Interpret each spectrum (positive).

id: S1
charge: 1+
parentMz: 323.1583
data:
  60.0560: 6
  70.0654: 11  # C4H8N+
  72.0814: 3  # C4H10N+
  84.0807: 7  # C5H10N+
  86.0964: 6  # C5H12N+
  110.0717: 5
  116.0710: 3  # C5H10NO2+
  127.0864: 4  # C6H11N2O+
  180.0623: 4  # C7H11NNaO3+
  224.0893: 63  # C9H15NNaO4+ loss of C5H9NO
  236.1749: 5
  282.1821: 4
  305.1457: 5  # C14H22N2NaO4+ loss of H2O
  323.1571: 100  # C14H24N2NaO5+ (precursor)
Call: Tentative composition C14H24N2NaO5+. (p = 0.67). Eluted at 134 s.

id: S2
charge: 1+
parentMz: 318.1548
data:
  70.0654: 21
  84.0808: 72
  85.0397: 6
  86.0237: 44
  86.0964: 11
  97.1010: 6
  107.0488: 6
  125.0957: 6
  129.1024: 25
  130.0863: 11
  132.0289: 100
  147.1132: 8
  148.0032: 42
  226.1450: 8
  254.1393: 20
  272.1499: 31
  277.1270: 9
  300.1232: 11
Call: Mass differences fit CH2O2 to 272.1499, CH2O2 + H2O to 254.1393. Small ions: 130.0863 C6H12NO2+, 129.1024 C6H13N2O+, 97.1010 C7H13+, 86.0964 C5H12N+, 86.0237 C3H4NO2+, 85.0397 C3H5N2O+, 84.0808 C5H10N+, 70.0654 C4H8N+. Eluted at 134 s.

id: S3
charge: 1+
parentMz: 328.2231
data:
  70.0654: 100  # C4H8N+
  72.0812: 4
  84.0808: 10  # C5H10N+
  86.0964: 21  # C5H12N+
  89.0596: 4
  116.0700: 2
  123.0440: 4  # C7H7O2+
  133.0857: 4
  169.1340: 4  # C9H17N2O+
  183.1496: 10  # C10H19N2O+
  211.1442: 5  # C11H19N2O2+
  215.1390: 94  # C10H19N2O3+
  216.1413: 3
  229.1547: 21  # C11H21N2O3+ loss of C5H9NO
  268.1531: 5  # C14H22NO4+ loss of C2H8N2
  310.1620: 4
  328.2224: 13  # C16H30N3O4+ (precursor)
Call: Ion C16H30N3O4+, likely [M+H]+ of C16H29N3O4; structure open. (p = 0.99). Eluted at 135 s.
Candidates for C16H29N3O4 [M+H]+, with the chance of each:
- Ile-Pro-Val, CCC(C)C(N)C(=O)N1CCCC1C(=O)NC(C(=O)O)C(C)C, p=0.13
- something else, p=0.87

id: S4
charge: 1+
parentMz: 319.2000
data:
  60.0449: 3  # C2H6NO+
  67.0546: 2  # C5H7+
  70.0654: 7  # C4H8N+
  84.0810: 17  # C5H10N+
  86.0237: 4  # C3H4NO2+
  86.0965: 9  # C5H12N+
  102.0545: 3  # C4H8NO2+
  126.0911: 7  # C7H12NO+
  128.1068: 2  # C7H14NO+
  130.0859: 8  # C6H12NO2+
  132.0292: 4
  148.1117: 22  # C10H14N+
  219.1129: 12  # C12H15N2O2+
  254.1385: 4
  277.1294: 4
  277.1906: 4  # C16H25N2O2+ loss of C2H2O
  302.1205: 2
  319.2014: 100  # C18H27N2O3+ (precursor)
Call: Tentative composition C18H27N2O3+. A better scan would help confirm this. (p = 0.71). Eluted at 136 s.

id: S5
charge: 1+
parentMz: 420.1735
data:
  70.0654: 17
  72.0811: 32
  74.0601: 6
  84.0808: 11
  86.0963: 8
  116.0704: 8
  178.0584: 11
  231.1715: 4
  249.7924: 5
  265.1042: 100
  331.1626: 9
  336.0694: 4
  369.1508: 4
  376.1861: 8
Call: Ranked ion formulas (unconfirmed): C18H27N3NaO7+ 0.46. Small ions: 116.0704 C5H10NO2+, 86.0963 C5H12N+, 84.0808 C5H10N+, 74.0601 C3H8NO+, 72.0811 C4H10N+, 70.0654 C4H8N+. Eluted at 136 s.

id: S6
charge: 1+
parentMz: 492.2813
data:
  53.9243: 2
  70.0656: 3  # C4H8N+
  74.0441: 2
  84.0808: 3  # C5H10N+
  110.0711: 2  # C5H8N3+
  166.8674: 2
  197.1875: 2
  339.3844: 2
  367.2516: 3
  386.2443: 9  # C22H32N3O3+
  401.2548: 18  # C22H33N4O3+ loss of C2H5NO3
  446.2775: 28  # C23H36N5O4+ loss of CH2O2
  447.2646: 12
  492.2812: 100  # C24H38N5O6+ (precursor)
Call: Ion C24H38N5O6+, likely [M+H]+ of C24H37N5O6; structure open. (p = 0.73). Eluted at 137 s.
Candidates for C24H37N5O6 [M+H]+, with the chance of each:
- O=COCN1CCCN2CCN(CC(=O)O)CCCN(CC1)CC(Cc1ccc([N+](=O)[O-])cc1)C2, p=0.35
- something else, p=0.65

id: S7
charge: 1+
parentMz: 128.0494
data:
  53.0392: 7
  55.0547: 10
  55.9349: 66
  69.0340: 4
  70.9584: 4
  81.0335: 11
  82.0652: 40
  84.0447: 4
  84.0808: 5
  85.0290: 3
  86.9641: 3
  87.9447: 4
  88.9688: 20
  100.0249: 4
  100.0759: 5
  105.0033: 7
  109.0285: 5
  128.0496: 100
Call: The ion is C9H6N+. Another ion of the same compound would help confirm this. Eluted at 138 s.

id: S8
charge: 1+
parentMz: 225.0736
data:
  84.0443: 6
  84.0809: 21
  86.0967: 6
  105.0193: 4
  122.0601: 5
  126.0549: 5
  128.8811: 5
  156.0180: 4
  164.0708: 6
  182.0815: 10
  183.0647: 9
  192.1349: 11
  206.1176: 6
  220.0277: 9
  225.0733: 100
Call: Small ions: 122.0601 C7H8NO+, 84.0443 C4H6NO+. Eluted at 138 s.

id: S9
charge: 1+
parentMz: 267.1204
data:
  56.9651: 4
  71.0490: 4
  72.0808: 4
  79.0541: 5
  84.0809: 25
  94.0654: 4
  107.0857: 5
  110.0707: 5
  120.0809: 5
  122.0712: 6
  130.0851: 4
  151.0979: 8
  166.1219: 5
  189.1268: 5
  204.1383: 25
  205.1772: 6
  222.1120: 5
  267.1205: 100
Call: Small ions: 151.0979 C7H11N4+, 122.0712 C6H8N3+, 120.0809 C8H10N+, 110.0707 C5H8N3+, 107.0857 C8H11+, 94.0654 C6H8N+, 84.0809 C5H10N+, 79.0541 C6H7+, 72.0808 C4H10N+, 71.0490 C4H7O+. Eluted at 139 s.

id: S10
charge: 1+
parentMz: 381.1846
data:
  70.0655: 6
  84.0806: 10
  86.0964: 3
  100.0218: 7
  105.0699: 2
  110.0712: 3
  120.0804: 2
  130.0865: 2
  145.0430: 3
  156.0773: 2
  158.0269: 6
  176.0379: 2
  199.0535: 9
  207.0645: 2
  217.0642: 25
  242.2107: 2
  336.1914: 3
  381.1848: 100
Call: Ranked ion formulas (unconfirmed): C19H29N2O4S+ 0.17. Small ions: 130.0865 C6H12NO2+, 120.0804 C8H10N+, 110.0712 C5H8N3+, 105.0699 C8H9+, 86.0964 C5H12N+, 84.0806 C5H10N+, 70.0655 C4H8N+. Eluted at 139 s.

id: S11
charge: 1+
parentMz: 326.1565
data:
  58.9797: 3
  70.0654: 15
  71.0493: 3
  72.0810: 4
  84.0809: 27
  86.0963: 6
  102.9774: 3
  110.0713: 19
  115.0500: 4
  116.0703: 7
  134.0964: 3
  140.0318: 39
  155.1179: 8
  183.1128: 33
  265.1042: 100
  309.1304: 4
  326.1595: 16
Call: Ranked ion formulas (unconfirmed): C12H20N7O4+ 0.25. Small ions: 116.0703 C5H10NO2+, 110.0713 C5H8N3+, 86.0963 C5H12N+, 84.0809 C5H10N+, 70.0654 C4H8N+. Eluted at 140 s.

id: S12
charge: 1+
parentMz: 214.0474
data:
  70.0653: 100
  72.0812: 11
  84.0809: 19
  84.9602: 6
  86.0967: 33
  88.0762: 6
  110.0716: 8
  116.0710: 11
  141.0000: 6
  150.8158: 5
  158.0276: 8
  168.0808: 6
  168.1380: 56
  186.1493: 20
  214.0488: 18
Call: Tentative composition C10H9NNaO3+. Another ion of the same compound would help confirm this. Eluted at 140 s.

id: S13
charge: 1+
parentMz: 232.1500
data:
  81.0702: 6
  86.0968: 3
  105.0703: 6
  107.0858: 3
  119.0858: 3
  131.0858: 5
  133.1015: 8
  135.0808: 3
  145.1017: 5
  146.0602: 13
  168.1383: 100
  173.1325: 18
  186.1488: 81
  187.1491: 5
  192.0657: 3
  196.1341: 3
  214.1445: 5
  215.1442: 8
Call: Small ions: 81.0702 C6H9+. Eluted at 140 s.

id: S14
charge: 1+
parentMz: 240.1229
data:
  69.0935: 2
  84.0808: 13  # C5H10N+
  86.0964: 3  # C5H12N+
  95.0490: 3  # C6H7O+
  110.0715: 5
  126.0549: 22  # C6H8NO2+
  136.0500: 2
  137.8256: 2
  194.1174: 63  # C11H16NO2+ loss of CH2O2
  195.1199: 3
  217.8537: 3
  240.1225: 100  # C12H18NO4+ (precursor)
Call: Ion C12H18NO4+, likely [M+H]+ of C12H17NO4; structure open. Class: Carboxylic acids and derivatives. (p = 0.82). Eluted at 142 s.

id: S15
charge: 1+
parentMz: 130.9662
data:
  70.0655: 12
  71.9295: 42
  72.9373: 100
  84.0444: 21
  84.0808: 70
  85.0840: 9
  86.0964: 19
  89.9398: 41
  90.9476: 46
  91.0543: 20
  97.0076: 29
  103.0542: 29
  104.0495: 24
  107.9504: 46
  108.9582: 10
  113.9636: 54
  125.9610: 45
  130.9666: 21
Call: Likely inorganic or metal-containing ion. (p = 0.80). Eluted at 142 s.

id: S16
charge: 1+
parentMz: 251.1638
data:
  81.0700: 31  # C6H9+
  93.0700: 27  # C7H9+
  95.0855: 35  # C7H11+
  107.0855: 33  # C8H11+
  109.0647: 41  # C7H9O+
  133.1011: 22  # C10H13+
  145.1013: 20  # C11H13+
  146.0598: 68
  149.0960: 21  # C10H13O+
  173.1322: 24  # C13H17+ loss of C2H6O3
  191.1431: 22  # C13H19O+ loss of C2H4O2
  193.1219: 20  # C12H17O2+ loss of C3H6O
  205.1593: 22  # C14H21O+ loss of CH2O2
  207.1379: 43  # C13H19O2+ loss of C2H4O
  220.0443: 24
  233.1531: 37  # C15H21O2+ loss of H2O
  248.0223: 37
  251.1632: 100  # C15H23O3+ (precursor)
Call: Ion C15H23O3+, likely [M+H]+ of C15H22O3; structure open. (p = 0.81). Eluted at 143 s.

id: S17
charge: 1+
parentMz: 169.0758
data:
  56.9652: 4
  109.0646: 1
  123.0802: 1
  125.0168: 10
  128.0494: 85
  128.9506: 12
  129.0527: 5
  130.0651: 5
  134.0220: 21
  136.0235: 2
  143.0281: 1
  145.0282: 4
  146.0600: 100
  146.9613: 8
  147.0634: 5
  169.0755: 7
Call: Probably not a sample metabolite as such: calcium adduct ion, CaC5H13N4+. (p = 0.74). Eluted at 143 s.

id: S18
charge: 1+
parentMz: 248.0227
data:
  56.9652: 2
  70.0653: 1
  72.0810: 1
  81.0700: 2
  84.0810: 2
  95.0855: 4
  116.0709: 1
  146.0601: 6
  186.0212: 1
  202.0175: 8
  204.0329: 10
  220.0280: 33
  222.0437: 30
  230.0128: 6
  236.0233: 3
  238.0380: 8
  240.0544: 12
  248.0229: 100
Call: Probably not a sample metabolite as such: calcium adduct ion, CaC10H10NO4+. (p = 0.82). Eluted at 143 s.

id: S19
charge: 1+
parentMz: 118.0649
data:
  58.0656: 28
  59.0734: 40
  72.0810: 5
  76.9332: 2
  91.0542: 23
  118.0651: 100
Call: The ion is C8H8N+. Eluted at 143 s.

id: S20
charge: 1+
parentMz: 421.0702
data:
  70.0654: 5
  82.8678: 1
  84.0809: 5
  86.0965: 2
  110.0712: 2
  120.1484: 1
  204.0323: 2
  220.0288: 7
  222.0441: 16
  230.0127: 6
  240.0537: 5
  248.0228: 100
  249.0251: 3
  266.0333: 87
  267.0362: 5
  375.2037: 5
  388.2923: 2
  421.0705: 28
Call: Small ions: 84.0809 C5H10N+, 70.0654 C4H8N+. Eluted at 144 s.

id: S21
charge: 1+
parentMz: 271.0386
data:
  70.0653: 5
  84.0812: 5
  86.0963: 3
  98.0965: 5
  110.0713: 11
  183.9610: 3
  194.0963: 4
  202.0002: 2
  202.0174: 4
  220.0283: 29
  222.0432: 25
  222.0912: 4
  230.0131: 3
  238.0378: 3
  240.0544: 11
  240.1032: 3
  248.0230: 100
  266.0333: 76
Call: Likely metal adduct ion. (p = 0.66). Eluted at 145 s.

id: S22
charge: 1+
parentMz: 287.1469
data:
  70.0657: 29  # C4H8N+
  84.0810: 23  # C5H10N+
  86.0604: 9  # C4H8NO+
  86.0968: 19  # C5H12N+
  87.0442: 11  # C4H7O2+
  98.0598: 58  # C5H8NO+
  121.1008: 7  # C9H13+
  126.0548: 7  # C6H8NO2+
  140.0708: 9  # C7H10NO2+
  142.0871: 20  # C7H12NO2+
  149.0962: 11  # C10H13O+
  174.0880: 9  # C9H13NNaO+
  221.9854: 27
  227.1188: 10
  239.9958: 19
  252.1588: 44
  269.1882: 10
  287.1465: 100  # C13H20N4NaO2+ (precursor)
Call: Ion C13H20N4NaO2+, likely [M+Na]+ of C13H20N4O2; structure open. Another ion of the same compound would help confirm this. (p = 0.73). Eluted at 145 s.

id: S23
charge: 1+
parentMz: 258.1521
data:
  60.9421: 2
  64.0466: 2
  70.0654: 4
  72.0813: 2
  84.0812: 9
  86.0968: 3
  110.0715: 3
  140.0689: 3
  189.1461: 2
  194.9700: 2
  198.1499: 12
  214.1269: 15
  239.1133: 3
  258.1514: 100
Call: Small ions: 86.0968 C5H12N+, 84.0812 C5H10N+, 72.0813 C4H10N+, 70.0654 C4H8N+. Eluted at 145 s.

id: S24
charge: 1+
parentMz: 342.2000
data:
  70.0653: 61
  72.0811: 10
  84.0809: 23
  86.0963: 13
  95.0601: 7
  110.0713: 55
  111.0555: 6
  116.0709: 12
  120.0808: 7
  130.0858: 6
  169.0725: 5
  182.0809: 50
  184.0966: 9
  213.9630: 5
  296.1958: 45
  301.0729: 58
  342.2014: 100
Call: Mass differences fit CH2O2 to 296.1958. Small ions: 120.0808 C8H10N+, 116.0709 C5H10NO2+, 111.0555 C5H7N2O+, 110.0713 C5H8N3+, 95.0601 C5H7N2+, 86.0963 C5H12N+, 84.0809 C5H10N+, 72.0811 C4H10N+, 70.0653 C4H8N+. Eluted at 145 s.

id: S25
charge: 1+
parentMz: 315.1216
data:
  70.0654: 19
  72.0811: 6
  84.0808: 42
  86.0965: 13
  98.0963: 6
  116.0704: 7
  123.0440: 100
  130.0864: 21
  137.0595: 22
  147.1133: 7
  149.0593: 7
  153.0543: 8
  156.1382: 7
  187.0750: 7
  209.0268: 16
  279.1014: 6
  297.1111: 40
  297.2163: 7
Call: Ranked ion formulas (unconfirmed): C13H20ClN4O3+ 0.15. Mass differences fit H2O to 297.1111. Small ions: 156.1382 C9H18NO+, 130.0864 C6H12NO2+, 123.0440 C7H7O2+, 116.0704 C5H10NO2+, 98.0963 C6H12N+, 86.0965 C5H12N+, 84.0808 C5H10N+, 72.0811 C4H10N+, 70.0654 C4H8N+. Eluted at 146 s.

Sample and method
Sample origin: Mus musculus
MS platform: Q Exactive
Preparation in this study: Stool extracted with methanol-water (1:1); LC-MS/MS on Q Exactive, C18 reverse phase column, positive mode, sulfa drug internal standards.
Strain: C57BL/6N
Sleep: ad libitum
Material: stool
Latitude and longitude as deposited: 42.06 N, 87.67 W
Time: necropsy
Extract: methanol-water (1:1)
Treatment: BBS (control)
Method: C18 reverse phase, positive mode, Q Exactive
Study: ONR Primary - Stool
Tags: sleep, GNPS, ONR, Stool, Metabolomics
MassIVE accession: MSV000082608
